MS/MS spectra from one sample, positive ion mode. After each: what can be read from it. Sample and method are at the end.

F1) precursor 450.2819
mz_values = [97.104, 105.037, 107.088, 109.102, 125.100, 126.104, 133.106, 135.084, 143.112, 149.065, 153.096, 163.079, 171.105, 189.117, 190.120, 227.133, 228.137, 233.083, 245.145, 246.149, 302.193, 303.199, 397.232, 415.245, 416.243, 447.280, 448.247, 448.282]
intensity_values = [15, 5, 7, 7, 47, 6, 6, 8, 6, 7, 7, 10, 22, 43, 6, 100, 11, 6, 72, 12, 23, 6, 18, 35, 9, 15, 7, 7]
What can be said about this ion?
Losses from the precursor: H2O + NH3 to 415.245. Small ions: 109.102 C8H13+, 107.088 C8H11+. It comes off at 294 s.

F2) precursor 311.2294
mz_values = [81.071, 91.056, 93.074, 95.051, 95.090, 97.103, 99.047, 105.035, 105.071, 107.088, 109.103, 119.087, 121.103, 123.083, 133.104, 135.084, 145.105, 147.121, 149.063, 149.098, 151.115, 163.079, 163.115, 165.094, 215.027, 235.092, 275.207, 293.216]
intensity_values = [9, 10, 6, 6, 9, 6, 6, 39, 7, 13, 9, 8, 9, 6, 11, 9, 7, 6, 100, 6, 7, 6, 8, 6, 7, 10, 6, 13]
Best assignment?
Small ions: 121.103 C9H13+, 97.103 C7H13+, 81.071 C6H9+. It comes off at 297 s.

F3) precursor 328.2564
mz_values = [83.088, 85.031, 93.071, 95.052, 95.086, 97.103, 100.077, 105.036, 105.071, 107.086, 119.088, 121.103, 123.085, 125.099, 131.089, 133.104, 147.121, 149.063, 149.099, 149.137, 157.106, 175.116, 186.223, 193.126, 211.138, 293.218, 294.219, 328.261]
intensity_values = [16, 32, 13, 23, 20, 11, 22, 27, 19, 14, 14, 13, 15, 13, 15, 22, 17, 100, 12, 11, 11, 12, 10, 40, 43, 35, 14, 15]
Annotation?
Losses from the precursor: H2O + NH3 to 293.218. Small ions: 121.103 C9H13+, 107.086 C8H11+, 97.103 C7H13+, 93.071 C7H9+. It comes off at 299 s.

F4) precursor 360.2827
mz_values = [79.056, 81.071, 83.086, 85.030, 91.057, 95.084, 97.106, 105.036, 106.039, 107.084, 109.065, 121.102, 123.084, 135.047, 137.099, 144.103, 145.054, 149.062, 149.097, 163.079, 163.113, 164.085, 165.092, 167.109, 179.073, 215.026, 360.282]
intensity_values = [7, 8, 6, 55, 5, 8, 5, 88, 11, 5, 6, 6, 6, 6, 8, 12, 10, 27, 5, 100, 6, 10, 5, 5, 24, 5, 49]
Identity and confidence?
Small ions: 121.102 C9H13+, 85.030 C4H5O2+, 83.086 C6H11+, 81.071 C6H9+, 79.056 C6H7+. It comes off at 300 s.

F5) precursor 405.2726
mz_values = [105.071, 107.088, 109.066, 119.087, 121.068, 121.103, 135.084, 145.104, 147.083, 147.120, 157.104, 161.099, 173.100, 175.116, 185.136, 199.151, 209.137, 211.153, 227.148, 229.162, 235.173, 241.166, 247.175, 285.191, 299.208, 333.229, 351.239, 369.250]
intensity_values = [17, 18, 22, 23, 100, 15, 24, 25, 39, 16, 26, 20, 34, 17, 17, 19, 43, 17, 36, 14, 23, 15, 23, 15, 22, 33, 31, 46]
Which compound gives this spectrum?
Losses from the precursor: 2 H2O to 369.250, 3 H2O to 351.239. Small ions: 121.103 C9H13+. It comes off at 302 s.

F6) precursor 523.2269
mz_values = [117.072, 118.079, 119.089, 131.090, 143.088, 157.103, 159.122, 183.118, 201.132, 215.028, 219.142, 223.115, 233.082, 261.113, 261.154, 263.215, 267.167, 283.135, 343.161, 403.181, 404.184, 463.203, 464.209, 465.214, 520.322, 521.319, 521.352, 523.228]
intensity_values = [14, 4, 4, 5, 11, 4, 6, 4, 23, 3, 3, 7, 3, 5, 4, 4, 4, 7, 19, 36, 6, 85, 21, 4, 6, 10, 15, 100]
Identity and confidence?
Losses from the precursor: C2H4O2 to 463.203, C6H12O6 to 343.161. It comes off at 302 s.

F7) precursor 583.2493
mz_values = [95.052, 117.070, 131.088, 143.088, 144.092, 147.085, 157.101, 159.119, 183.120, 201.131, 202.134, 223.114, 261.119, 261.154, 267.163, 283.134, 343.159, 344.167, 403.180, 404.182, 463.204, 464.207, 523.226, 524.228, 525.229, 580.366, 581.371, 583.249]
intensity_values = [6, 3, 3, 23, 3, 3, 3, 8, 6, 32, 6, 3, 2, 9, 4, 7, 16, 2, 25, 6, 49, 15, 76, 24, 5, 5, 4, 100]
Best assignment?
Ion formula probably C33H35N4O6+. A better scan would help confirm this. It comes off at 303 s.
Peak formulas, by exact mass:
523.226 C32H31N2O5+ (CH4N2O lost)
463.204 C30H27N2O3+
283.134 C18H19O3+
267.163 C16H19N4+
261.154 C10H21N4O4+
143.088 C11H11+
117.070 C9H9+

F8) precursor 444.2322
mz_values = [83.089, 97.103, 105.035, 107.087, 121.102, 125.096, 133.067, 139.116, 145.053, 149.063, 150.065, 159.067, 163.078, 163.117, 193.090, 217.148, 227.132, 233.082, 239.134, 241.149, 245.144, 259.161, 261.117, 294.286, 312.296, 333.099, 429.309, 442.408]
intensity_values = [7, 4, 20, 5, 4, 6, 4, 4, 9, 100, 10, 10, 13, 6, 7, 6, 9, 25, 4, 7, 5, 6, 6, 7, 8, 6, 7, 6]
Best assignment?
Small ions: 107.087 C8H11+. Ranked ion formulas (unconfirmed): C24H34N3O3S+ 0.08. It comes off at 304 s.

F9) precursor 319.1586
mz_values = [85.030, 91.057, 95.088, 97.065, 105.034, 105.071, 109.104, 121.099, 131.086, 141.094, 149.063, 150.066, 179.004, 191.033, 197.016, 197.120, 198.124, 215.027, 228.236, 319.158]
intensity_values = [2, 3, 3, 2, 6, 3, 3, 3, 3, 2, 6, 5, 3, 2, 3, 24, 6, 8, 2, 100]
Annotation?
Small ions: 131.086 C10H11+, 85.030 C4H5O2+. It comes off at 306 s.

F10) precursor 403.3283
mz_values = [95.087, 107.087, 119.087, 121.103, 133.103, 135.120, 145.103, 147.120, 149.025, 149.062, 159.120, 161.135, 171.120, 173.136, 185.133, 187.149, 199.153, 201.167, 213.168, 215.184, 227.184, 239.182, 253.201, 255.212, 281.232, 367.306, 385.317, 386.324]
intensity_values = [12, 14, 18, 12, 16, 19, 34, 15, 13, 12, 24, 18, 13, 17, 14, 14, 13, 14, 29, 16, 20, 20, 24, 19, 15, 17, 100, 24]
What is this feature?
Losses from the precursor: H2O to 385.317, 2 H2O to 367.306. Small ions: 121.103 C9H13+, 107.087 C8H11+, 95.087 C7H11+. It comes off at 307 s.

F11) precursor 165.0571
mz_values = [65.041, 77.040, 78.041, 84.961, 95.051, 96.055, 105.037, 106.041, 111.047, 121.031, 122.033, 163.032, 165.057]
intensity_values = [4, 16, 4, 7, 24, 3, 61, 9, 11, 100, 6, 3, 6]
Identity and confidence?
Small ions: 95.051 C6H7O+. Ranked ion formulas (unconfirmed): C6H13O3S+ 0.25. It comes off at 310 s.

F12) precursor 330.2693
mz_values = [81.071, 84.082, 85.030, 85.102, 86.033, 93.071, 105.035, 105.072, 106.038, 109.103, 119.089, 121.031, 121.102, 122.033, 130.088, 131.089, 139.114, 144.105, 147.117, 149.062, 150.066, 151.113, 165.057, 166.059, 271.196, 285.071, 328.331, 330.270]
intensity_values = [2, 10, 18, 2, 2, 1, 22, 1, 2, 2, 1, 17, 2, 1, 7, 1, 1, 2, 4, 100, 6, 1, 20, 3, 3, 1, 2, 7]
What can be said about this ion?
Small ions: 85.030 C4H5O2+, 84.082 C5H10N+. It comes off at 312 s.

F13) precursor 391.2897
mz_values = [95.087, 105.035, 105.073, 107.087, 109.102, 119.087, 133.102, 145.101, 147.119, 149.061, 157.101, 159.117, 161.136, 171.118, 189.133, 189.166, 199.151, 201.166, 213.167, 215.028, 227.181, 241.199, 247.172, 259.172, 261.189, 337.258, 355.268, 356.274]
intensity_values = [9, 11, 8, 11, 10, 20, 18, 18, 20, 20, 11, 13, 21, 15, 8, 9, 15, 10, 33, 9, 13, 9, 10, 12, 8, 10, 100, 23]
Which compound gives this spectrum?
Likely formula C24H38O4 ([M+H]+, ion C24H39O4+). Likely class: Steroids and steroid derivatives. A better scan would help confirm this. It comes off at 315 s.
Peak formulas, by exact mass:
259.172 C17H23O2+
247.172 C16H23O2+
227.181 C17H23+
201.166 C15H21+
199.151 C15H19+
189.166 C14H21+
171.118 C13H15+
159.117 C12H15+
157.101 C12H13+
149.061 C9H9O2+
147.119 C11H15+
145.101 C11H13+
133.102 C10H13+
119.087 C9H11+
109.102 C8H13+
107.087 C8H11+
105.035 C7H5O+
95.087 C7H11+
Structure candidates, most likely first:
CC(CCC(=O)O)C1CCC2C3CC(=O)C4CC(O)CCC4(C)C3CCC12C as [M+H]+ 13%
3beta,7beta-Dihydroxychol-5-en-24-oic Acid, CC(CCC(=O)O)C1CCC2C3C(O)C=C4CC(O)CCC4(C)C3CCC12C as [M+H]+ 5%
Muricholic acid, CC(CCC(=O)O)C1CCC2C3C(O)C(O)C4CC(O)CCC4(C)C3CCC12C as [M+H-H2O]+ 3%
12alpha-hydroxy-3-oxo-5beta-cholan-24-oate, CC(CCC(=O)O)C1CCC2C3CCC4CC(=O)CCC4(C)C3CC(O)C12C as [M+H]+ 3%
none of these 76%

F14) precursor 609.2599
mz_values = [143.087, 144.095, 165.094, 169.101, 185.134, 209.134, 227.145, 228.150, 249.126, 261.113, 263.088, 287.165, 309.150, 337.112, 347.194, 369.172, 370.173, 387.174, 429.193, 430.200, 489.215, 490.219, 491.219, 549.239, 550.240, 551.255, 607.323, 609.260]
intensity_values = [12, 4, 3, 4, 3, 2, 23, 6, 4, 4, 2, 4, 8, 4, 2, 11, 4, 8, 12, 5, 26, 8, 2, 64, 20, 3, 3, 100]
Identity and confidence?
Likely formula C28H42O13 ([M+Na]+, ion C28H42NaO13+). A better scan would help confirm this. It comes off at 316 s.
Peak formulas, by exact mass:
609.260 C28H42NaO13+ (precursor)
551.255 C28H39O11+ (H3NaO2 lost)
549.239 C28H37O11+ (H5NaO2 lost)
429.193 C22H30NaO7+
387.174 C20H28NaO6+
369.172 C20H26NaO5+
227.145 C16H19O+
185.134 C14H17+
169.101 C13H13+
143.087 C11H11+

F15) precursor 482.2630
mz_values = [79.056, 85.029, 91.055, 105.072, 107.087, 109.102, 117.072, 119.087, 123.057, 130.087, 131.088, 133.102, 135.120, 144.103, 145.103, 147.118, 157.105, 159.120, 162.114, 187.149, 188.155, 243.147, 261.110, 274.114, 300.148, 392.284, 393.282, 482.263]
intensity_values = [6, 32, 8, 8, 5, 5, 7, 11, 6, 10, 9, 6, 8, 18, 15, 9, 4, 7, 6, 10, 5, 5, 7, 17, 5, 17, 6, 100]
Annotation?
Small ions: 107.087 C8H11+, 85.029 C4H5O2+, 79.056 C6H7+. It comes off at 317 s.

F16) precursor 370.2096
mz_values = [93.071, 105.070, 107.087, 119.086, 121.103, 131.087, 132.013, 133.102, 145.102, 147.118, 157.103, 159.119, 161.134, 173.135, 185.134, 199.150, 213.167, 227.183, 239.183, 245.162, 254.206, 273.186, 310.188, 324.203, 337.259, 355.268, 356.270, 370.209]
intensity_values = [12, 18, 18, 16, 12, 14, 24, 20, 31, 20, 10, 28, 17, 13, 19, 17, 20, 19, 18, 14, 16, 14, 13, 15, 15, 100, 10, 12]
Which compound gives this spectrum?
Likely formula C19H31NO4S ([M+H]+, ion C19H32NO4S+). A better scan would help confirm this. It comes off at 317 s.
Peak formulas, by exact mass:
370.209 C19H32NO4S+ (precursor)
324.203 C18H30NO2S+ (CH2O2 lost)
227.183 C14H27S+
213.167 C13H25S+
173.135 C10H21S+
159.119 C12H15+
147.118 C11H15+
145.102 C11H13+
133.102 C10H13+
132.013 C4H6NO2S+
121.103 C9H13+
119.086 C9H11+
107.087 C8H11+
105.070 C8H9+
93.071 C7H9+

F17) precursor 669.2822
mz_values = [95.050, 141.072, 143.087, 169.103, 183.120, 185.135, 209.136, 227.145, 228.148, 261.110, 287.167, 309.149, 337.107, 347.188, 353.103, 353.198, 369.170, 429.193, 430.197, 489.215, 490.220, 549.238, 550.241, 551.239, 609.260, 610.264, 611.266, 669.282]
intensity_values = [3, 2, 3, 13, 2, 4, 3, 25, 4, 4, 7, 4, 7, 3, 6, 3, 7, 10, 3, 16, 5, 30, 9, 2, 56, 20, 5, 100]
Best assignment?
Ion formula probably C30H46NaO15+. A better scan would help confirm this. It comes off at 318 s.
Peak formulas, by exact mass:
669.282 C30H46NaO15+ (precursor)
369.170 C20H26NaO5+
347.188 C20H27O5+
287.167 C18H23O3+
227.145 C16H19O+
185.135 C14H17+
169.103 C13H13+
143.087 C11H11+
141.072 C11H9+
95.050 C6H7O+

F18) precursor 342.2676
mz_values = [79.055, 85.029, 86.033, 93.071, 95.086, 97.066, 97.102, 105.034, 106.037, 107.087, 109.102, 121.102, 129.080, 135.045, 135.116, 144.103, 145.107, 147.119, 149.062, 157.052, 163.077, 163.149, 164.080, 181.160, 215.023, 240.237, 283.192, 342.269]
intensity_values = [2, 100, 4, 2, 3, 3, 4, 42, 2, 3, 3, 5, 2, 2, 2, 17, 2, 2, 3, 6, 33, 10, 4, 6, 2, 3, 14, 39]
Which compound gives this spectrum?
A weak lead: CAR 12:1, C19H36NO4, [M]+. It comes off at 319 s.
Peak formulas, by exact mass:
342.269 C19H36NO4+ (precursor)
283.192 C16H27O4+ (C3H9N lost)
181.160 C12H21O+
163.149 C12H19+
163.077 C10H11O2+
144.103 C7H14NO2+
121.102 C9H13+
105.034 C7H5O+
85.029 C4H5O2+

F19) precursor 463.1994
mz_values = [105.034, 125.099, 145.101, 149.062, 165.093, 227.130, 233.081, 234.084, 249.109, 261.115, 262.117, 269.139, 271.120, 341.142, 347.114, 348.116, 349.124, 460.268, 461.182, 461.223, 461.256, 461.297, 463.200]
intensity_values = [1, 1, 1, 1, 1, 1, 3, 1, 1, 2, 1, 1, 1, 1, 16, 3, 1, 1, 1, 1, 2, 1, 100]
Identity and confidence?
Ion formula probably C22H32NaO9+. A better scan would help confirm this. It comes off at 320 s.
Peak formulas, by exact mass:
463.200 C22H32NaO9+ (precursor)
347.114 C16H20NaO7+
271.120 C13H19O6+
261.115 C15H17O4+
227.130 C12H19O4+

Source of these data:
Organism or sample type: Homo sapiens
Mass spectrometer: maXis
Preparation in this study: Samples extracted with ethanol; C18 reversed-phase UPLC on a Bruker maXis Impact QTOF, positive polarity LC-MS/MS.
Material: feces
Clinical group: healthy late preterm infant
Method: C18 RP-UPLC maXis Impact positive mode
